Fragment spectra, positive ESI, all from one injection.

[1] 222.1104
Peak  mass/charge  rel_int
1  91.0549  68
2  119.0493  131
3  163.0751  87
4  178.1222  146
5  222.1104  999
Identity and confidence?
Best ion formula, uncertain: C10H17NNaO3+. (p = 0.60). Eluted at 112 s.
Peak assignments: 91.0549 = C7H7+ | 119.0493 = C8H7O+ | 163.0751 = C10H11O2+ (loss of H6NNaO) | 222.1104 = C10H17NNaO3+ precursor

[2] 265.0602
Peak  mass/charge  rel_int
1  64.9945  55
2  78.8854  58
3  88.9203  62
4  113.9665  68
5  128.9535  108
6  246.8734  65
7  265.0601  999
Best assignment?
Best ion formula, uncertain: C11H15NaO4P+. Another ion of the same compound would help confirm this. Eluted at 258 s.

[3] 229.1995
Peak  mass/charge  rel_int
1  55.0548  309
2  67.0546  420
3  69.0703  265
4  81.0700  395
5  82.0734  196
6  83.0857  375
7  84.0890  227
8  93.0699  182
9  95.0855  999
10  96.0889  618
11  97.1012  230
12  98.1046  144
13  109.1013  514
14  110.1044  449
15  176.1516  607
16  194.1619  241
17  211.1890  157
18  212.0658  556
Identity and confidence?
The ion is C13H26NO2+. What was isolated is the M+1 isotope of that ion. (p = 0.98). Eluted at 279 s.

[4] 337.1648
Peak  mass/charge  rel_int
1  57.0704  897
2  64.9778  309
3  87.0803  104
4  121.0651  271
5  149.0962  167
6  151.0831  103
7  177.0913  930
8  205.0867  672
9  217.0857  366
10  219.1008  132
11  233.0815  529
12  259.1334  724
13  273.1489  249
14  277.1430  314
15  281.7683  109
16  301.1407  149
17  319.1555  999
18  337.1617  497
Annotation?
Ion C18H25O6+, likely [M+H]+ of C18H24O6; structure open. (p = 0.87). Eluted at 296 s.
Peak assignments: 57.0704 = C4H9+ | 87.0803 = C5H11O+ | 121.0651 = C8H9O+ | 149.0962 = C10H13O+ | 177.0913 = C11H13O2+ | 205.0867 = C12H13O3+ | 217.0857 = C13H13O3+ | 219.1008 = C13H15O3+ | 233.0815 = C13H13O4+ | 259.1334 = C16H19O3+ (loss of C2H6O3) | 273.1489 = C17H21O3+ (loss of CH2O2 + H2O) | 277.1430 = C16H21O4+ (loss of C2H4O2) | 337.1617 = C18H25O6+ precursor

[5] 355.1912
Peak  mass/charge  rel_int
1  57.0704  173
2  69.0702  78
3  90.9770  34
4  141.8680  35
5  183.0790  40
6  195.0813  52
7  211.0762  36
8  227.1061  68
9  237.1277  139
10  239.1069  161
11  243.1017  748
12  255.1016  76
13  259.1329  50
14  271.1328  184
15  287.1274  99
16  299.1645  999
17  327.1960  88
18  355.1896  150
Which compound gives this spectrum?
Best ion formula, uncertain: C22H27O4+. This scan alone may not settle the call. (p = 0.56). Eluted at 372 s.
Peak assignments: 57.0704 = C4H9+ | 69.0702 = C5H9+ | 195.0813 = C14H11O+ | 227.1061 = C15H15O2+ | 237.1277 = C17H17O+ | 239.1069 = C16H15O2+ | 243.1017 = C15H15O3+ | 255.1016 = C16H15O3+ | 259.1329 = C16H19O3+ (loss of C6H8O) | 271.1328 = C17H19O3+ (loss of C5H8O) | 287.1274 = C17H19O4+ (loss of C5H8) | 299.1645 = C19H23O3+ (loss of C3H4O) | 327.1960 = C21H27O3+ (loss of CO) | 355.1896 = C22H27O4+ precursor

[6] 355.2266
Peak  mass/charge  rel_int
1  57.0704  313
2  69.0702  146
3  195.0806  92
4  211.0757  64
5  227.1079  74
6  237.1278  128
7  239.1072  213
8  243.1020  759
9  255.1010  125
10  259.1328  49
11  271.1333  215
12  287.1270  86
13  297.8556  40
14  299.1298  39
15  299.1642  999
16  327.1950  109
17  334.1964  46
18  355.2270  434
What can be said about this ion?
Ion C23H31O3+, likely [M+H]+ of C23H30O3; structure open. (p = 0.84). Eluted at 373 s.
Ranked candidates for C23H30O3 [M+H]+: COc1cc(O)cc(C=Cc2cc(C(C)(C)C)c(O)c(C(C)(C)C)c2)c1 (0.06) | COc1ccc(C=C2C=C(C(C)(C)C)C(=O)C(C(C)(C)C)=C2)cc1OC (0.04) | something else (0.90)
Peak assignments: 57.0704 = C4H9+ | 69.0702 = C5H9+ | 195.0806 = C14H11O+ | 211.0757 = C14H11O2+ | 237.1278 = C17H17O+ | 239.1072 = C16H15O2+ | 243.1020 = C15H15O3+ | 255.1010 = C16H15O3+ | 259.1328 = C16H19O3+ (loss of C7H12) | 271.1333 = C17H19O3+ (loss of C6H12) | 299.1642 = C19H23O3+ (loss of C4H8) | 327.1950 = C21H27O3+ (loss of C2H4) | 355.2270 = C23H31O3+ precursor

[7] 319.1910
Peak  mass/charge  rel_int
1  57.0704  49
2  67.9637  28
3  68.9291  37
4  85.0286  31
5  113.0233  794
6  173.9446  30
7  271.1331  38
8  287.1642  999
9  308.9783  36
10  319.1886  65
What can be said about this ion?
Ion C19H27O4+, likely [M+H]+ of C19H26O4; structure open. (p = 0.80). Eluted at 376 s.
Ranked candidates for C19H26O4 [M+H]+: COC(=O)C=CC(=O)c1cc(C(C)(C)C)c(O)c(C(C)(C)C)c1 (in silico) (0.16) | something else (0.84)
Peak assignments: 57.0704 = C4H9+ | 113.0233 = C5H5O3+ | 287.1642 = C18H23O3+ (loss of CH4O) | 319.1886 = C19H27O4+ precursor

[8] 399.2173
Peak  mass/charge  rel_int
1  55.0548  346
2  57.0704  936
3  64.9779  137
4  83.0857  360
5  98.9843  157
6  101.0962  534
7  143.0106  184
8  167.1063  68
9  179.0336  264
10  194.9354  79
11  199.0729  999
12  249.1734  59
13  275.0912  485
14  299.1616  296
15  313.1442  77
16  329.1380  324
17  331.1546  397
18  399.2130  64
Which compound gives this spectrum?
Neutral losses: C5H8 to 331.1546. Low-mass fragments fit 101.0962 C6H13O+, 83.0857 C6H11+, 57.0704 C4H9+. Eluted at 394 s.

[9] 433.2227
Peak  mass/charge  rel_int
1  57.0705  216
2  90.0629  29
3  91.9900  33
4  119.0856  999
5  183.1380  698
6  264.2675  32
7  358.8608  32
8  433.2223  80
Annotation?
Formula candidates: C24H33O7+ (score 0.85, explains 76%). The first would be C24H32O7 as [M+H]+. Under C24H33O7+: assigned ions: 183.1380 C11H19O2+, 119.0856 C9H11+, 57.0705 C4H9+. Eluted at 395 s.

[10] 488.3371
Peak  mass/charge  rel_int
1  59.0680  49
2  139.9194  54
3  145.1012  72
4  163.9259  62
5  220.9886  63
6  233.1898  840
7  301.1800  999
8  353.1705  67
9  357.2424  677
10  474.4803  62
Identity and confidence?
Ion C29H46NO5+, likely [M+NH4]+ of C29H42O5; structure open. (p = 0.88). Eluted at 426 s.
Peak assignments: 145.1012 = C11H13+ | 233.1898 = C16H25O+ | 301.1800 = C19H25O3+ | 357.2424 = C23H33O3+

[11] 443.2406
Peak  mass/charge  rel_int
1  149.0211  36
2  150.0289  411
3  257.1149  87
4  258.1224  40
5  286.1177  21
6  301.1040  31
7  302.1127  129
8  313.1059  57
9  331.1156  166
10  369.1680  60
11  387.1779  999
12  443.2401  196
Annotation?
Ion C24H36NaO6+, likely [M+Na]+ of C24H36O6; structure open. (p = 0.89). Eluted at 428 s.
Peak assignments: 257.1149 = C14H18NaO3+ | 302.1127 = C15H19NaO5+• | 313.1059 = C16H18NaO5+ | 331.1156 = C16H20NaO6+ | 369.1680 = C20H26NaO5+ (loss of C4H10O) | 387.1779 = C20H28NaO6+ (loss of C4H8) | 443.2401 = C24H36NaO6+ precursor

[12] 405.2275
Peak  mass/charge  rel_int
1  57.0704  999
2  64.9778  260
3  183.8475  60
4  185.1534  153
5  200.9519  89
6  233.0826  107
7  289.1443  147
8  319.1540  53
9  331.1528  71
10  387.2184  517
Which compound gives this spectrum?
Ion C23H33O6+, likely [M+H]+ of C23H32O6; structure open. (p = 0.89). Eluted at 457 s.
Peak assignments: 57.0704 = C4H9+ | 185.1534 = C11H21O2+ | 289.1443 = C17H21O4+ | 319.1540 = C18H23O5+ (loss of C5H10O)

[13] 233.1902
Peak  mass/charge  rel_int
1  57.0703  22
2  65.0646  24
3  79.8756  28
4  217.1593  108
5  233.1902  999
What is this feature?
Ion C16H25O+, likely [M+H]+ of C16H24O; structure open. (p = 0.78). Eluted at 460 s.
Peak assignments: 57.0703 = C4H9+ | 217.1593 = C15H21O+ (loss of CH4) | 233.1902 = C16H25O+ precursor

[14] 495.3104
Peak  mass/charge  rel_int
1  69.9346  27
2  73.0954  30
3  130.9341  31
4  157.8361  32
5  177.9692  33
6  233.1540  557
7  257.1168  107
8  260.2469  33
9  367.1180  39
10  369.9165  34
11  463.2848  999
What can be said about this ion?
Ion C31H43O5+, likely [M+H]+ of C31H42O5; structure open. (p = 0.76). Eluted at 541 s.
Peak assignments: 233.1540 = C15H21O2+ | 257.1168 = C16H17O3+ | 463.2848 = C30H39O4+ (loss of CH4O)

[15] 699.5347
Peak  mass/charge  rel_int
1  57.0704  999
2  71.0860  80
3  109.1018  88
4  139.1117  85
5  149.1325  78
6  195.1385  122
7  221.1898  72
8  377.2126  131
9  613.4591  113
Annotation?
Low-mass fragments fit 149.1325 C11H17+, 139.1117 C9H15O+, 71.0860 C5H11+, 57.0704 C4H9+. Formula candidates: C40H76O7P+ (score 0.13, explains 91%). Eluted at 615 s.

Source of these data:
Source given for the study: environmental samples
Mass spectrometer: Q Exactive
Sample: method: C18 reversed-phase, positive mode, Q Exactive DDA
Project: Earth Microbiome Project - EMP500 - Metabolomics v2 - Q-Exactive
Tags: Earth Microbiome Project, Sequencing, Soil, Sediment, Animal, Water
